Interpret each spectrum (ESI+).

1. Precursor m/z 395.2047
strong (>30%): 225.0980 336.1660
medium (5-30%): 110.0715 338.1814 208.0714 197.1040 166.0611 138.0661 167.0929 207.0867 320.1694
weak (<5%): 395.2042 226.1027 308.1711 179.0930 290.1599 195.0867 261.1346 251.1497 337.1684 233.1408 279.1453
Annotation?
C17H27N6O5+; most likely C17H26N6O5 as [M+H]+. No structure assigned. (p = 0.75).
Fragment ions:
- m/z 110.0715 C5H8N3+
- m/z 138.0661 C6H8N3O+
- m/z 166.0611 C7H8N3O2+
- m/z 167.0929 C7H11N4O+
- m/z 197.1040 C8H13N4O2+
- m/z 207.0867 C9H11N4O2+
- m/z 208.0714 C9H10N3O3+
- m/z 225.0980 C9H13N4O3+
- m/z 336.1660 C15H22N5O4+
- m/z 338.1814 C15H24N5O4+
- m/z 395.2042 C17H27N6O5+ (precursor)

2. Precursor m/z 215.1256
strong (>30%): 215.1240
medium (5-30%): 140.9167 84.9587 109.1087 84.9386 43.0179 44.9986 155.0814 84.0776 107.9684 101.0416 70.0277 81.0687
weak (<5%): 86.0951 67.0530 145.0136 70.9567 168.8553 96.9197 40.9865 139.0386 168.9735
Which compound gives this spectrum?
Small ions: 155.0814 C7H11N2O2+.

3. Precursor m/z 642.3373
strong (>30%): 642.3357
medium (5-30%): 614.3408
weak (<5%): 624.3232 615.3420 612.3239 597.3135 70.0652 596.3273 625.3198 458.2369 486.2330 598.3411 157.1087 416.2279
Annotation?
Neutral losses: H2O to 624.3232, CO to 614.3408, CH2O to 612.3239. Small ions: 70.0652 C4H8N+.

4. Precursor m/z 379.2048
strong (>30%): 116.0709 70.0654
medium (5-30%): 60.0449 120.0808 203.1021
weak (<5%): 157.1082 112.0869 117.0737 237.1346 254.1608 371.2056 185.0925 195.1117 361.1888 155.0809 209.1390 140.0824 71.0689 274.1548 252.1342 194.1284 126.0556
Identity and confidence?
Small ions: 120.0808 C8H10N+, 116.0709 C5H10NO2+, 70.0654 C4H8N+, 60.0449 C2H6NO+. Commonly read as 120.0808 (phenylalanine immonium), 70.0654 (proline immonium), though other structures fit.

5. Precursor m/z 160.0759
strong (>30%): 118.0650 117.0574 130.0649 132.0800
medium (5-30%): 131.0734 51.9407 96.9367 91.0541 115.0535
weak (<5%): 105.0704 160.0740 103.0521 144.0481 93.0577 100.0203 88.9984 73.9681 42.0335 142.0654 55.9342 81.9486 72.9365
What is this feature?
[M+H]+ of C10H9NO; probably Indole-3-acetaldehyde, O=CCc1c[nH]c2ccccc12 or a near isomer. Class: Indoles and derivatives. (p = 0.72).
Possible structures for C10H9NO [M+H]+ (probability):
- 38% Indole-3-acetaldehyde, O=CCc1c[nH]c2ccccc12
- 62% something else
Fragment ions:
- m/z 91.0541 C7H7+
- m/z 105.0704 C8H9+
- m/z 115.0535 C9H7+
- m/z 117.0574 C8H7N+•
- m/z 118.0650 C8H8N+
- m/z 130.0649 C9H8N+
- m/z 131.0734 C9H9N+•
- m/z 132.0800 C9H10N+
- m/z 160.0740 C10H10NO+ (precursor)

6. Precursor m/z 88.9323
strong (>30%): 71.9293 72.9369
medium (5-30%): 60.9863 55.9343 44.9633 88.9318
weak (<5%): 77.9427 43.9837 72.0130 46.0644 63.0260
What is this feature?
Reads as inorganic or metal-containing ion. (p = 0.80).

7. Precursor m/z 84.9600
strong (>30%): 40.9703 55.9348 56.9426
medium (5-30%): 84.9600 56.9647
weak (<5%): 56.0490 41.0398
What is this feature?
Reads as inorganic or metal-containing ion. (p = 0.80).

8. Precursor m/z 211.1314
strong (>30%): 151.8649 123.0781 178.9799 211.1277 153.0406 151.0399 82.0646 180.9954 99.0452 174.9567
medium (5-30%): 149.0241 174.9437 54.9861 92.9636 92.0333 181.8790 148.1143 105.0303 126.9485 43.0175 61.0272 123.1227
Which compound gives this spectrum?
Small ions: 43.0175 C2H3O+.

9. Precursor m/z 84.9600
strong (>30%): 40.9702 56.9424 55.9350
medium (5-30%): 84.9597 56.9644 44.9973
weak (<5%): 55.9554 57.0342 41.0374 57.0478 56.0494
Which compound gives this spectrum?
Reads as inorganic or metal-containing ion. (p = 0.80).

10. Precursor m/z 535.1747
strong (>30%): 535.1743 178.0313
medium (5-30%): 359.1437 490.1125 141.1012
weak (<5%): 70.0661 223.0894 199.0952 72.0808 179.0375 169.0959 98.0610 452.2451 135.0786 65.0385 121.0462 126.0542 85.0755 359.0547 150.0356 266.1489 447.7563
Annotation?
C25H31N2O9S+; most likely C25H30N2O9S as [M+H]+. No structure assigned. Class: Benzothiazepines. (p = 0.90).
Possible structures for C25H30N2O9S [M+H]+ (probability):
- 16% CN(C)CCN1C(=O)C(OC2OC(C(=O)O)C(O)C(O)C2O)C(c2ccc(O)cc2)Sc2ccccc21 (in silico)
- 84% something else
Fragment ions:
- m/z 72.0808 C4H10N+
- m/z 141.1012 C7H13N2O+
- m/z 178.0313 C9H8NOS+
- m/z 223.0894 C11H15N2OS+
- m/z 535.1743 C25H31N2O9S+ (precursor)

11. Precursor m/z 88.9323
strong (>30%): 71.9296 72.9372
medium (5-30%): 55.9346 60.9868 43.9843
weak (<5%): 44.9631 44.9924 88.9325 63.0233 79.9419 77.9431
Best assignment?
Reads as inorganic or metal-containing ion. (p = 0.80).

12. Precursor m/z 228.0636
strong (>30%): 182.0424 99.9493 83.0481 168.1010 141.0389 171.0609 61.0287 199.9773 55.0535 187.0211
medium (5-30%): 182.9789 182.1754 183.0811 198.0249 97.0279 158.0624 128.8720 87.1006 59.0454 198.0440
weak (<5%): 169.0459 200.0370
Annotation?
Small ions: 61.0287 C2H5O2+, 55.0535 C4H7+.

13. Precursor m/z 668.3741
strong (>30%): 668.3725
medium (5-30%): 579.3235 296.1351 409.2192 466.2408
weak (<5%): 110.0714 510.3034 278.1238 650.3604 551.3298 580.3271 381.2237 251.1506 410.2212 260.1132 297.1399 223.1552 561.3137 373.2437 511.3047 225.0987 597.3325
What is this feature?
C29H50N9O9+; most likely C29H49N9O9 as [M+H]+. No structure assigned. Class: Polypeptides. (p = 0.87).
Fragment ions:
- m/z 110.0714 C5H8N3+
- m/z 223.1552 C11H19N4O+
- m/z 225.0987 C9H13N4O3+
- m/z 251.1506 C12H19N4O2+
- m/z 373.2437 C17H33N4O5+
- m/z 466.2408 C20H32N7O6+
- m/z 551.3298 C25H43N8O6+
- m/z 561.3137 C26H41N8O6+
- m/z 579.3235 C26H43N8O7+
- m/z 650.3604 C29H48N9O8+
- m/z 668.3725 C29H50N9O9+ (precursor)

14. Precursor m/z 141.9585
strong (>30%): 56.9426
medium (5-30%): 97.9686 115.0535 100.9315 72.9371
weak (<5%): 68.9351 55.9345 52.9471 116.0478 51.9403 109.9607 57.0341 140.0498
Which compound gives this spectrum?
Reads as inorganic or metal-containing ion. (p = 0.80).

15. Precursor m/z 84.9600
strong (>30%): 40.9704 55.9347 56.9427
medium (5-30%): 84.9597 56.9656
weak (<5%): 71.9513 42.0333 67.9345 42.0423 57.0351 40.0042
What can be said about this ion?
Reads as inorganic or metal-containing ion. (p = 0.80).

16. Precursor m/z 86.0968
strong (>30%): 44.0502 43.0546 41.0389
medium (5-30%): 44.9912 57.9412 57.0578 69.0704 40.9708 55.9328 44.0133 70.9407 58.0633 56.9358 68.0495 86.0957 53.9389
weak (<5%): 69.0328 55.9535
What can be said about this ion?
Best ion formula, uncertain: C5H12N+. (p = 0.68).
Fragment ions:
- m/z 41.0389 C3H5+
- m/z 43.0546 C3H7+
- m/z 44.0502 C2H6N+
- m/z 69.0704 C5H9+
- m/z 86.0957 C5H12N+ (precursor)

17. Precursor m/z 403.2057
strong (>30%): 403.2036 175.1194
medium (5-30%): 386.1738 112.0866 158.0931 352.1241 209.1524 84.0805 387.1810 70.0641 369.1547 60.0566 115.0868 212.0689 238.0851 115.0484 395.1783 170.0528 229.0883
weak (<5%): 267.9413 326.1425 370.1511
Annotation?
Best ion formula, uncertain: C14H27N8O6+. (p = 0.51).
Possible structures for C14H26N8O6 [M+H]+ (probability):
- 34% Asn-Asn-Arg, NC(=O)CC(N)C(=O)NC(CC(N)=O)C(=O)NC(CCCN=C(N)N)C(=O)O
- 4% Arg-Asn-Asn, NC(=O)CC(NC(=O)C(CC(N)=O)NC(=O)C(N)CCCN=C(N)N)C(=O)O
- 62% something else
Fragment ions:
- m/z 70.0641 C4H8N+
- m/z 84.0805 C5H10N+
- m/z 112.0866 C5H10N3+
- m/z 115.0868 C5H11N2O+
- m/z 158.0931 C6H12N3O2+
- m/z 175.1194 C6H15N4O2+
- m/z 212.0689 C11H8N4O+•
- m/z 403.2036 C14H27N8O6+ (precursor)

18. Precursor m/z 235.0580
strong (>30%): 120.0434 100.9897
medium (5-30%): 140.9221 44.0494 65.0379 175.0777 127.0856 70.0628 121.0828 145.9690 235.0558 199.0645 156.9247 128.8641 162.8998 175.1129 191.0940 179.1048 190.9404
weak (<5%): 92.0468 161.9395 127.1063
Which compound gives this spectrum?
Small ions: 65.0379 C5H5+, 44.0494 C2H6N+.

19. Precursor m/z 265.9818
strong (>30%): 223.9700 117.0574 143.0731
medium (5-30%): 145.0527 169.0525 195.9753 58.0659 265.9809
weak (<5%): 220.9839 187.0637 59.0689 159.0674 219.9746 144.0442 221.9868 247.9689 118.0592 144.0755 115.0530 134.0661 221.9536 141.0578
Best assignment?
C11H9BrNO2+; most likely C11H8BrNO2 as [M+H]+. No structure assigned. (p = 0.72).
Fragment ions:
- m/z 117.0574 C8H7N+•
- m/z 143.0731 C10H9N+•
- m/z 145.0527 C9H7NO+•
- m/z 195.9753 C8H7BrN+
- m/z 223.9700 C9H7BrNO+
- m/z 265.9809 C11H9BrNO2+ (precursor)

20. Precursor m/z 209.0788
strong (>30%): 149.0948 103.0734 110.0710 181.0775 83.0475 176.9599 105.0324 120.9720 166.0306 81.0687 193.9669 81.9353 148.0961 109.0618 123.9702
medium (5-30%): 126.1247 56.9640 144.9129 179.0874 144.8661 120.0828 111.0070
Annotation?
Small ions: 148.0961 C6H14NO3+, 111.0070 C5H3O3+, 110.0710 C5H8N3+. Commonly read as 110.0710 (histidine immonium), though other structures fit.

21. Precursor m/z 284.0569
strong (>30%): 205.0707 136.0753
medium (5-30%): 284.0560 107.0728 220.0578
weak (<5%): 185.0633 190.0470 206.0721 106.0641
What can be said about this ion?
[M+H]+ of C10H12F3NO3S; best candidate, uncertain: Cc1c(OCC(F)(F)F)ccnc1CS(C)(=O)=O. Class: Pyridines and derivatives. (p = 0.56).
Possible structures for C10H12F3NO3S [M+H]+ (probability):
- 56% Cc1c(OCC(F)(F)F)ccnc1CS(C)(=O)=O
- 8% Cc1c(OCC(F)(F)F)ccnc1CS(=O)CO
- 36% something else
Fragment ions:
- m/z 107.0728 C7H9N+•
- m/z 136.0753 C8H10NO+
- m/z 205.0707 C9H10F3NO+•
- m/z 220.0578 C9H9F3NO2+
- m/z 284.0560 C10H13F3NO3S+ (precursor)

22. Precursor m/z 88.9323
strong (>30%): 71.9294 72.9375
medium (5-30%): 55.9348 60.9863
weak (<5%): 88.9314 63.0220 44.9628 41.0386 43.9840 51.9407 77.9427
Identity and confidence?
Reads as inorganic or metal-containing ion. (p = 0.80).

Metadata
Sample origin: Homo sapiens
Mass spectrometer: 6545 Q-TOF LC/MS
Study design: The study tests how chromatographic conditions affect compound identification in untargeted metabolomics of human samples. HILIC and reversed-phase LC were compared while varying injection volume, sample dilution, gradient length and iterative acquisition.
Dose: 40 uL injection
Data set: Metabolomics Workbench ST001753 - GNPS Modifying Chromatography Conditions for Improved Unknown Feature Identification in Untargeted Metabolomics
